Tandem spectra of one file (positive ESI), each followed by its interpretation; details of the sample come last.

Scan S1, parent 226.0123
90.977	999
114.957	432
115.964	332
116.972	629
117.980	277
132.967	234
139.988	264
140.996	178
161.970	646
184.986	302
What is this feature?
Likely inorganic or metal-containing ion. Estimated probability 0.80. Observed at 919 s.

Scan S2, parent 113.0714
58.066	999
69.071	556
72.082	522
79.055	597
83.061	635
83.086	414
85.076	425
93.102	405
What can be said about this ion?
Composition C5H9N2O+; not identified further. A better scan would help confirm this. Observed at 909 s.

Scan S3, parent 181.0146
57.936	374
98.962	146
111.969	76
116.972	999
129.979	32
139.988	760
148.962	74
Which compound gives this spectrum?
Likely inorganic or metal-containing ion. Estimated probability 0.80. Observed at 902 s.

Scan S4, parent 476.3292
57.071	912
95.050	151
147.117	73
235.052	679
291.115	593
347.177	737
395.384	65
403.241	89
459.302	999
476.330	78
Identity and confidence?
Tentative composition C28H47NO3P+. Observed at 923 s.

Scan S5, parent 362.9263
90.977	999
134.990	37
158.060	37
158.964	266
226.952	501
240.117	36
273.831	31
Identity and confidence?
Likely inorganic or metal-containing ion. Estimated probability 0.80. Observed at 921 s.

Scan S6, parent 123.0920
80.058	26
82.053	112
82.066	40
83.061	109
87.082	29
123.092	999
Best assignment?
Tentative formulas, best first: C7H11N2+ (72% of fragment height). If right, neutral C7H10N2, [M+H]+. If C7H11N2+: fragment formulas: 83.061 C4H7N2+, 82.066 C5H8N+. Observed at 914 s.

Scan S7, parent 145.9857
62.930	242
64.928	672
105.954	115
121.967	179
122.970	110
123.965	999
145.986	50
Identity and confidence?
Likely inorganic or metal-containing ion. Estimated probability 0.80. Observed at 912 s.

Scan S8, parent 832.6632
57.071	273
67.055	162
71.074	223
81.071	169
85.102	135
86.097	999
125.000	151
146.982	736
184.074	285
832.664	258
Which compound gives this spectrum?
Low-mass fragments fit 86.097 C5H12N+, 85.102 C6H13+, 81.071 C6H9+, 67.055 C5H7+, 57.071 C4H9+. Observed at 911 s.

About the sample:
Organism: Mus musculus domesticus
Instrument: Q Exactive
Material: serum
Study: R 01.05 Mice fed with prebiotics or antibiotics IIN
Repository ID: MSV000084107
